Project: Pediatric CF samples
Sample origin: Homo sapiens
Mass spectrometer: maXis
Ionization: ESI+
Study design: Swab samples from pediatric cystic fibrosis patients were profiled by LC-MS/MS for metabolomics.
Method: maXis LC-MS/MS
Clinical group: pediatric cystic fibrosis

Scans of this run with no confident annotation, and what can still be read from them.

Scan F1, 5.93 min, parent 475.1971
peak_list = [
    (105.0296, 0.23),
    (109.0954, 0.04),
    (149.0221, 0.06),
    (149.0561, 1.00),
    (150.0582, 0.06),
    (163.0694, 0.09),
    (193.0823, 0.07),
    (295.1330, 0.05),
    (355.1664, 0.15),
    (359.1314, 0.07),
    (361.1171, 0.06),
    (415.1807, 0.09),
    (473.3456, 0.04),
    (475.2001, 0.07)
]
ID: Ion formula probably C26H27N4O5+. This scan alone may not settle the call.
Peaks:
  475.2001 = C26H27N4O5+ (precursor)
  361.1171 = C21H17N2O4+
  295.1330 = C19H19O3+
  193.0823 = C6H13N2O5+
  149.0561 = C4H9N2O4+
  149.0221 = C8H5O3+
  105.0296 = C2H5N2O3+

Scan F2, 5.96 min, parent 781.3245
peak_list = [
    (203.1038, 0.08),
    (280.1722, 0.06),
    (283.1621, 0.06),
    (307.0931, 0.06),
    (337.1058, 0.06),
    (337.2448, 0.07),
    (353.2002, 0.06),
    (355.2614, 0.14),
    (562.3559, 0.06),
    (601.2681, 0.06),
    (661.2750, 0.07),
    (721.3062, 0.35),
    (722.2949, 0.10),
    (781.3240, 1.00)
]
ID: Ion formula probably C36H54NaO17+. This scan alone may not settle the call.
Peaks:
  781.3240 = C36H54NaO17+ (precursor)
  721.3062 = C36H49O15+ loss of H5NaO2
  337.1058 = C20H17O5+
  307.0931 = C17H16NaO4+
  203.1038 = C11H16NaO2+

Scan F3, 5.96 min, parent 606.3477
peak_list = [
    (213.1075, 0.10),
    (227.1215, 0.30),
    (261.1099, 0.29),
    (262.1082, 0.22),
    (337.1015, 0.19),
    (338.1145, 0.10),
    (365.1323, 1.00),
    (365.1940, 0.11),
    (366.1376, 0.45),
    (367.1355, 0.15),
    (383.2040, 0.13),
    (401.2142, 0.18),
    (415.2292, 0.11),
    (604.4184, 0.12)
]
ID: Composition C29H52NO12+; not identified further. This scan alone may not settle the call.
Peaks:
  401.2142 = C20H33O8+
  383.2040 = C20H31O7+
  365.1323 = C14H23NO10+•

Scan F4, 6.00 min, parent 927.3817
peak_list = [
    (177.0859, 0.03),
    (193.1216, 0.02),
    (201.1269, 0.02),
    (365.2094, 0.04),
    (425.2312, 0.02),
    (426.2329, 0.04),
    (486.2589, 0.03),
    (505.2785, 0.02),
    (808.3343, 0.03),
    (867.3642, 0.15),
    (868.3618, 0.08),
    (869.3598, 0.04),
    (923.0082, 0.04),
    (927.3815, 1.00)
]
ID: Losses from the precursor: C2H4O2 to 867.3642.

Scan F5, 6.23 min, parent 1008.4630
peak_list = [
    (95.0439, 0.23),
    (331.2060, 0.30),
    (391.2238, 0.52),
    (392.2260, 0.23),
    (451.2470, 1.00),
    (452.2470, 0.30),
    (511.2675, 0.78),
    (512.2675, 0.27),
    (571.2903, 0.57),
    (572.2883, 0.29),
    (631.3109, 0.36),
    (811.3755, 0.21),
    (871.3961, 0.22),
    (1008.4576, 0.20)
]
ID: Ion formula probably C46H74NO23+. Another ion of the same compound would help confirm this.
Peaks:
  1008.4576 = C46H74NO23+ (precursor)
  631.3109 = C34H47O11+
  572.2883 = C24H46NO14+
  571.2903 = C32H43O9+
  512.2675 = C22H42NO12+
  511.2675 = C30H39O7+
  452.2470 = C20H38NO10+
  451.2470 = C28H35O5+
  391.2238 = C26H31O3+
  331.2060 = C24H27O+

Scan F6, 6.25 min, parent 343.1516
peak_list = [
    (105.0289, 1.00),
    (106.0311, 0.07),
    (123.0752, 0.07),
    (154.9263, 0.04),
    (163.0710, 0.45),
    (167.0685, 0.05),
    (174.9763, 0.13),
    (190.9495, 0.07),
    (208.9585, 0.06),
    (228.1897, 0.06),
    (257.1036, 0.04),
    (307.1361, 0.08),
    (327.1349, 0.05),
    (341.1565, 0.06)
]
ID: Ion formula probably C20H23O5+. Much of the strong signal is not assigned to this ion.

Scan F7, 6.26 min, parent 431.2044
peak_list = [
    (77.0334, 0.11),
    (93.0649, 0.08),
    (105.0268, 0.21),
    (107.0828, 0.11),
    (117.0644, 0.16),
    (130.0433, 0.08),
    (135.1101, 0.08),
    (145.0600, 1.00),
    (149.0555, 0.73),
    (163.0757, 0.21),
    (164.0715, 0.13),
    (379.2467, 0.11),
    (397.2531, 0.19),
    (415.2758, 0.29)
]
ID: Ion formula probably C24H31O7+. This scan alone may not settle the call. Much of the strong signal is not assigned to this ion.

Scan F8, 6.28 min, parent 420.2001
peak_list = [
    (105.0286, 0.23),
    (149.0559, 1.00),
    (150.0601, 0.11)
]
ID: Ion formula probably C20H31NNaO7+. Another ion of the same compound would help confirm this.
Peaks:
  149.0559 = C7H10NaO2+

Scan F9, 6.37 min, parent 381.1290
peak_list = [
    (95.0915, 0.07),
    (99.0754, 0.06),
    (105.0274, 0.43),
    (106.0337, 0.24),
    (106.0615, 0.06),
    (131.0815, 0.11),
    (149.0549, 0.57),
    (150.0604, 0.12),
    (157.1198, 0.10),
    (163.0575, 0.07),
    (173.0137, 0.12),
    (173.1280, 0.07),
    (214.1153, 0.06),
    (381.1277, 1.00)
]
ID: Ion formula probably C20H22NaO6+. This scan alone may not settle the call. Much of the strong signal is not assigned to this ion.

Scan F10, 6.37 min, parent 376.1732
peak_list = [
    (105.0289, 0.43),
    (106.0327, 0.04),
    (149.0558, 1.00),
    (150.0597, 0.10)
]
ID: Composition C20H26NO6+; not identified further. Another ion of the same compound would help confirm this. Much of the strong signal is not assigned to this ion.

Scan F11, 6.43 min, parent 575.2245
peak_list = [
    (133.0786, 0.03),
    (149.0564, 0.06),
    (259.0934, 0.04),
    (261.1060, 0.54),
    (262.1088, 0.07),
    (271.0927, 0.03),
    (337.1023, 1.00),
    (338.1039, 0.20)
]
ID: Ion formula probably C31H36NaO9+.
Peaks:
  337.1023 = C18H18NaO5+
  149.0564 = C7H10NaO2+

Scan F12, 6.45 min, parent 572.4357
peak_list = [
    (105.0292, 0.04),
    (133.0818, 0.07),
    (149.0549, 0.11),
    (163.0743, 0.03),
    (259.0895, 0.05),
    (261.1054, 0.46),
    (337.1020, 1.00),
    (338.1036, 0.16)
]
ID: Ion formula probably C28H62NO10+. The call may need more than this one scan. Much of the strong signal is not assigned to this ion.

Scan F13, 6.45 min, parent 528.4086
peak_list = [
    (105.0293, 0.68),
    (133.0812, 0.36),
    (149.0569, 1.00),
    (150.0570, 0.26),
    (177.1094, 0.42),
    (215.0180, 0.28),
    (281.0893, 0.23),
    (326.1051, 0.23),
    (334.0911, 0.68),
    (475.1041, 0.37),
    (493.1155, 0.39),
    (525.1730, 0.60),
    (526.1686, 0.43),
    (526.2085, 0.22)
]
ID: No annotation.

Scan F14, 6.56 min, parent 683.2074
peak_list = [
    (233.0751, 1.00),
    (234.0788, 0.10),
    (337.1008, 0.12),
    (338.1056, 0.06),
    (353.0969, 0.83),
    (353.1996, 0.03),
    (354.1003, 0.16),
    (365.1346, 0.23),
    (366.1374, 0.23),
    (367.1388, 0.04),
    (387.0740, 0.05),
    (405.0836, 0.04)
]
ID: C36H36NaO12+; most likely C18H18O6 as [2M+Na]+. No structure assigned. Another ion of the same compound would help confirm this.
Peaks:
  365.1346 = C20H22NaO5+

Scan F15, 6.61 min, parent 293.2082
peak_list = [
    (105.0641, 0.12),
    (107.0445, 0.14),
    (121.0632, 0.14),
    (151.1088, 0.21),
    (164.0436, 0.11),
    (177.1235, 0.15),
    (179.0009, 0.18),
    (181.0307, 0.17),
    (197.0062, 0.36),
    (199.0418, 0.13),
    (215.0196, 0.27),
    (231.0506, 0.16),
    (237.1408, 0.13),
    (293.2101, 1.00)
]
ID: Unknown.

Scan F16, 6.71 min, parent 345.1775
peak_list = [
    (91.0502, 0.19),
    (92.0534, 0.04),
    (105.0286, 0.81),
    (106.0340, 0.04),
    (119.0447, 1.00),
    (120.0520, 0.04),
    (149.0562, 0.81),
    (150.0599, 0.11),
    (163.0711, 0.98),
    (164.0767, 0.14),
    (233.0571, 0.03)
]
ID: Ion formula probably C19H25N2O4+.
Peaks:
  163.0711 = C5H11N2O4+
  149.0562 = C4H9N2O4+
  119.0447 = C3H7N2O3+
  105.0286 = C2H5N2O3+
  91.0502 = C2H7N2O2+

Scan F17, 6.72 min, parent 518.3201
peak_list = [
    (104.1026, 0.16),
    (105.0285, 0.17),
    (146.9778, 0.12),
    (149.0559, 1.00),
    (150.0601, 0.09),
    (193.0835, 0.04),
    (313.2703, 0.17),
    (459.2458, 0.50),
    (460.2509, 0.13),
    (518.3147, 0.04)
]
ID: Probably LPC 16:0, C24H50NO7P, as [M+Na]+. This scan alone may not settle the call.
Peaks:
  518.3147 = C24H50NNaO7P+ (precursor)
  459.2458 = C21H41NaO7P+ loss of C3H9N

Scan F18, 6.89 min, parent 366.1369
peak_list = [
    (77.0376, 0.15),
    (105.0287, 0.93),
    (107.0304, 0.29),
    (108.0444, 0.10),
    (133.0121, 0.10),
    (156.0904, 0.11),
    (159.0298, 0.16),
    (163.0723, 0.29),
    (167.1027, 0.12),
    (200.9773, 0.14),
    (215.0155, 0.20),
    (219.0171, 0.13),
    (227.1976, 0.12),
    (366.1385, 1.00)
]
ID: Low-mass fragments fit 108.0444 C6H6NO+, 77.0376 C6H5+.

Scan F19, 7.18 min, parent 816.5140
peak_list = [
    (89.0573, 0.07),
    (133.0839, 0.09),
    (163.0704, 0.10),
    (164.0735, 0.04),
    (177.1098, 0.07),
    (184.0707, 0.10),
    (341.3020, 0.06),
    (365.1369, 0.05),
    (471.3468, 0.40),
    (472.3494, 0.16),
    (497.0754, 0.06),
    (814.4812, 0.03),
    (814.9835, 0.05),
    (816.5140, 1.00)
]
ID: Ion formula probably C46H75NO9P+. This scan alone may not settle the call.

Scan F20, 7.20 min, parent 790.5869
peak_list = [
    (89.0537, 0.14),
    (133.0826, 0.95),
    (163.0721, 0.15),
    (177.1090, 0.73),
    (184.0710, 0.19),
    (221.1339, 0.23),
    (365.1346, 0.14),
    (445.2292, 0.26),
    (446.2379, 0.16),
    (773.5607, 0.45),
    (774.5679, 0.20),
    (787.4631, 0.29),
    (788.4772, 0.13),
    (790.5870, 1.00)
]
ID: Ion formula probably C39H84NO14+. This scan alone may not settle the call. Much of the strong signal is not assigned to this ion.

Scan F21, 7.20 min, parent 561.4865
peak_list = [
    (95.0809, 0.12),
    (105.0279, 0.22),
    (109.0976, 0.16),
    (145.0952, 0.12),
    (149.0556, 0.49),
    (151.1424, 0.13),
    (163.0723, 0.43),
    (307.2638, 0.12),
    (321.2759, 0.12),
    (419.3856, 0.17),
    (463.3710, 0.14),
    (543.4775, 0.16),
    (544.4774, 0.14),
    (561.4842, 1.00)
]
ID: Ion formula probably C36H65O4+.

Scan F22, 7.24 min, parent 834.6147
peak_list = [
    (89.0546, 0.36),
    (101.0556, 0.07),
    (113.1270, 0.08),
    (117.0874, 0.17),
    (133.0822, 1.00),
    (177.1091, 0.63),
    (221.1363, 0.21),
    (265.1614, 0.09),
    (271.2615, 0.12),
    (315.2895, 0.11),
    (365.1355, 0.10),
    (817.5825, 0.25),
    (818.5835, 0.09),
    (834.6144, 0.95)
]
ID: Ion formula probably C41H88NO15+. This scan alone may not settle the call. Much of the strong signal is not assigned to this ion.

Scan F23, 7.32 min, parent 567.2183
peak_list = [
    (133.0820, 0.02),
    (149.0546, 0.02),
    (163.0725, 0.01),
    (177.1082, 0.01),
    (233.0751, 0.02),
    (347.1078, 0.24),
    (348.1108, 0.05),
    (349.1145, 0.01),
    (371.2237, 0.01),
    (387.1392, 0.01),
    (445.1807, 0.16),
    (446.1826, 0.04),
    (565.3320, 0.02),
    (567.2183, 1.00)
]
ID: C29H36NaO10+; most likely C29H36O10 as [M+Na]+. No structure assigned.
Peaks:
  567.2183 = C29H36NaO10+ (precursor)
  445.1807 = C22H30NaO8+
  387.1392 = C19H24NaO7+
  347.1078 = C16H20NaO7+

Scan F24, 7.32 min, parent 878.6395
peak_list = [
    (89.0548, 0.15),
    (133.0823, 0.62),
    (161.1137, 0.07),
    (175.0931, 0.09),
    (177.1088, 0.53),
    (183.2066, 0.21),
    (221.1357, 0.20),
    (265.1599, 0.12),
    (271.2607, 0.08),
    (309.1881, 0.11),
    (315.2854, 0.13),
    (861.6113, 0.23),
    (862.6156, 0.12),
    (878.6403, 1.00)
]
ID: Ion formula probably C43H92NO16+. This scan alone may not settle the call. Much of the strong signal is not assigned to this ion.

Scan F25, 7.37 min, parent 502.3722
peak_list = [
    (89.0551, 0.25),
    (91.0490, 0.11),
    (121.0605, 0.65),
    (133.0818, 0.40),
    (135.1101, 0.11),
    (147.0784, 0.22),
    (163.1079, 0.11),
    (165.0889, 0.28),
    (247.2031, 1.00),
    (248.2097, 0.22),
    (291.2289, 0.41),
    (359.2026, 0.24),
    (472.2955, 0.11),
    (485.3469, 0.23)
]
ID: Composition C27H52NO7+; not identified further. This scan alone may not settle the call. Much of the strong signal is not assigned to this ion.

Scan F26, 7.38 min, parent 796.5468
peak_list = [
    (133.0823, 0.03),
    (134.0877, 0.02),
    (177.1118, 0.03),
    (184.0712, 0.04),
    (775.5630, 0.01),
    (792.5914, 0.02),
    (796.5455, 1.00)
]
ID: Ion formula probably C44H79NO9P+.

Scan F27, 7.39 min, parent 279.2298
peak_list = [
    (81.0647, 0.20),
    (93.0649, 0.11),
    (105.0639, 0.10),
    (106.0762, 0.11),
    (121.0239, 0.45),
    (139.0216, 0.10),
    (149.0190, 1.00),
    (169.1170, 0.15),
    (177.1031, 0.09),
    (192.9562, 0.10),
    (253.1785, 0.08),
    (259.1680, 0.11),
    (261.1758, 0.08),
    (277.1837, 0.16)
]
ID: Ion formula probably C18H31O2+. This scan alone may not settle the call. Much of the strong signal is not assigned to this ion.

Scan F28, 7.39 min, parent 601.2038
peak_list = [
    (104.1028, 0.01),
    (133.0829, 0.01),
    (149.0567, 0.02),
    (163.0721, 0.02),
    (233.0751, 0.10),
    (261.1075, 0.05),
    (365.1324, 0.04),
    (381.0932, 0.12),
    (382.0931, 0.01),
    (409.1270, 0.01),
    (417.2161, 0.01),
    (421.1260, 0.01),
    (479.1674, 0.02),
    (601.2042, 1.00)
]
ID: Ion formula probably C32H34NaO10+. This scan alone may not settle the call.
Peaks:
  601.2042 = C32H34NaO10+ (precursor)
  417.2161 = C29H30NaO+
  409.1270 = C23H21O7+
  381.0932 = C19H18NaO7+
  365.1324 = C29H17+
  163.0721 = C8H12NaO2+
  149.0567 = C7H10NaO2+

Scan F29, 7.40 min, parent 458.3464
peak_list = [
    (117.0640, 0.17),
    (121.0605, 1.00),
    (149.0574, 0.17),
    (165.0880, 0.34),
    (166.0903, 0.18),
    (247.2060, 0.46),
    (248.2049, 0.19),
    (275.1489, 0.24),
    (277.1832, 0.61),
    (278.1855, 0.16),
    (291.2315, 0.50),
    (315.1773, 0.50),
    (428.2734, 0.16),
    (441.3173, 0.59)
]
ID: Ion formula probably C25H48NO6+. Much of the strong signal is not assigned to this ion.
